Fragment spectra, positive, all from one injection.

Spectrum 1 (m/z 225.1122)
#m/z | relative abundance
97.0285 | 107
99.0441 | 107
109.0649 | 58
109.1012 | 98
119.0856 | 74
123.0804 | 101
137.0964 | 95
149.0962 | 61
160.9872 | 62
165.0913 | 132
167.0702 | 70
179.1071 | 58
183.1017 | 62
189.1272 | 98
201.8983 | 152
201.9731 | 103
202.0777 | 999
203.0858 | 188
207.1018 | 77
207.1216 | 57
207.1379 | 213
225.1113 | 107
C12H17O4+; most likely C12H16O4 as [M+H]+. No structure assigned. Some main peaks are unassigned, so the spectrum may be mixed. Observed at 5.3 min.

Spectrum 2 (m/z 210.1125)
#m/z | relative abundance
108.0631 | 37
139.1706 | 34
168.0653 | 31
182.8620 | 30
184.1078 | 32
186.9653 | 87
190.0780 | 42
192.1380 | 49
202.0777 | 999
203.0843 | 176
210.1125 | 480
Tentative composition C11H16NO3+. This ion alone may not settle the call. Some main peaks are unassigned, so the spectrum may be mixed. Observed at 5.3 min.

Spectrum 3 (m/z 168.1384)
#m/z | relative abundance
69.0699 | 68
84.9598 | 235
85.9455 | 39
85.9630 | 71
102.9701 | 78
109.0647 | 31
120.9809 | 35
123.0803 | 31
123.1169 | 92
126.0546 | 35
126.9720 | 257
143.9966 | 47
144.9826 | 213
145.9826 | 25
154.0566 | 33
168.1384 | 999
Tentative composition C10H18NO+. Observed at 5.5 min.

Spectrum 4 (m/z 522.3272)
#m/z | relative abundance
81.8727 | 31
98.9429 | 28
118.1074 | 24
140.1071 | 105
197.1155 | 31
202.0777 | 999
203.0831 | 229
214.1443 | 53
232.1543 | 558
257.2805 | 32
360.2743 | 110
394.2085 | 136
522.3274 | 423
Precursor loses C6H10O5 to 360.2743. Fragments with one fitting formula: 140.1071 C8H14NO+. Observed at 5.5 min.

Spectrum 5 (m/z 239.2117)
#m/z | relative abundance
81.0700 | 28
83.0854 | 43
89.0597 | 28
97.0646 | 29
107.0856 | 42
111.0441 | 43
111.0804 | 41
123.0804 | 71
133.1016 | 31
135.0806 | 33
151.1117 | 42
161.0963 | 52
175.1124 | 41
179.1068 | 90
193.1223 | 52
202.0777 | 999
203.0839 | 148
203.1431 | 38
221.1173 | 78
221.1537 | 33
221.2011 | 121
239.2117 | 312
Precursor loses H2O to 221.2011. Fragments with one fitting formula: 123.0804 C8H11O+. Observed at 5.5 min.

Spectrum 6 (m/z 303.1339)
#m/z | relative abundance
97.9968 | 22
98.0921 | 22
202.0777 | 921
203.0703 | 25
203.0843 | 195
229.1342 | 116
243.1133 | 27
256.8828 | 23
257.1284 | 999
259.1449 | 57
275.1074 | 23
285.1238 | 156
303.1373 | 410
C16H19N2O4+; most likely C16H18N2O4 as [M+H]+. No structure assigned. Observed at 5.4 min.
Peaks: 229.1342 = C14H17N2O+ loss of C2H2O3; 257.1284 = C15H17N2O2+ loss of CH2O2; 259.1449 = C15H19N2O2+ loss of CO2; 285.1238 = C16H17N2O3+ loss of H2O; 303.1373 = precursor

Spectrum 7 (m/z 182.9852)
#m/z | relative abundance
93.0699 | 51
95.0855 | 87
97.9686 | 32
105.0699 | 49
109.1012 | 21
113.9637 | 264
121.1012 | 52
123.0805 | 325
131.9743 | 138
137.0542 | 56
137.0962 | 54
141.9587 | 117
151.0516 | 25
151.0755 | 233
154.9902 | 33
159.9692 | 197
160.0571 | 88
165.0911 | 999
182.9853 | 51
Unassigned. Observed at 5.3 min.

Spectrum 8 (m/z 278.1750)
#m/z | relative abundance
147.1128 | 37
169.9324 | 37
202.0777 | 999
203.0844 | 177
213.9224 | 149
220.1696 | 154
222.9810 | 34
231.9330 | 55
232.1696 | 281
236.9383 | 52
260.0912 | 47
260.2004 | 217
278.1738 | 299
Ion formula C16H24NO3+; adduct and structure open. This ion alone may not settle the call. Observed at 5.6 min.

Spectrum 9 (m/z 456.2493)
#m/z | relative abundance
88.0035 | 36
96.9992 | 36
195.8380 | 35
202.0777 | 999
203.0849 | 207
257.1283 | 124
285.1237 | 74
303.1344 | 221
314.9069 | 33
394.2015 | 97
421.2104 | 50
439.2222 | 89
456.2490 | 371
Ion formula C25H34N3O5+; adduct and structure open. This scan alone may not settle the call. Observed at 5.4 min.
Peaks: 257.1283 = C15H17N2O2+; 285.1237 = C16H17N2O3+; 303.1344 = C16H19N2O4+; 394.2015 = C24H28NO4+ loss of CH6N2O; 439.2222 = C25H31N2O5+ loss of NH3; 456.2490 = precursor

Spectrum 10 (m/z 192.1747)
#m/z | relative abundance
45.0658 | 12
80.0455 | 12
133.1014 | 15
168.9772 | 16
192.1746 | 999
Tentative composition C13H22N+. Observed at 5.4 min.

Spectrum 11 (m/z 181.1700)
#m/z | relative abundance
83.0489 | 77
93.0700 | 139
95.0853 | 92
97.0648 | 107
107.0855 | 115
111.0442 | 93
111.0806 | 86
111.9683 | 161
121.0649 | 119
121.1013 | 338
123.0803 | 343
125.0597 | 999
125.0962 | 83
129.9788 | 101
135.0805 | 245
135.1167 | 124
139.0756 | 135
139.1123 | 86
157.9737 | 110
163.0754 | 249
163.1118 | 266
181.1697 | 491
Tentative composition C11H21N2+. Observed at 5.4 min.

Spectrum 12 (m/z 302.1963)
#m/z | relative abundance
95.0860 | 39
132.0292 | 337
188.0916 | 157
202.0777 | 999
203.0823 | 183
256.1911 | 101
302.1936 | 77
Tentative composition C15H28NO5+. The call may need more than this one scan. Some main peaks are unassigned, so the spectrum may be mixed. Observed at 5.4 min.

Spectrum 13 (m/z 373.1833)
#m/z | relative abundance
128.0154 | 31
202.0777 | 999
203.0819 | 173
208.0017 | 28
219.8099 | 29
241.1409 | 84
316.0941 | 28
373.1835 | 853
Formula candidates: C16H30NaO8+ (score 0.09, explains 54%). Observed at 5.5 min.

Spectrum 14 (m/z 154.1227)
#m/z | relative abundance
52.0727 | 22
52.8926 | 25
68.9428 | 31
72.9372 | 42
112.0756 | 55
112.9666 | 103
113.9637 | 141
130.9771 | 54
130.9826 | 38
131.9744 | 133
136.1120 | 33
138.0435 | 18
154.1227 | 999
C9H16NO+; most likely C9H15NO as [M+H]+. No structure assigned. Observed at 5.5 min.

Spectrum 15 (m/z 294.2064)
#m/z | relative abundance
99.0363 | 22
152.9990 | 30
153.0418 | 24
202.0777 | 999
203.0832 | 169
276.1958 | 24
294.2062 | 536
Tentative composition C17H28NO3+. Some main peaks are unassigned, so the spectrum may be mixed. Observed at 5.4 min.

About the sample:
Listed for the study as a whole: Synechococcus, environmental samples
Instrument: Orbitrap Exploris 480
Method: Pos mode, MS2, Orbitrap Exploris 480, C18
Material: algal extract only
Title: DOM Interlab Ring Trial LCMS - Lab 26
Keywords: LCMS, DOM, Algal, Interlab
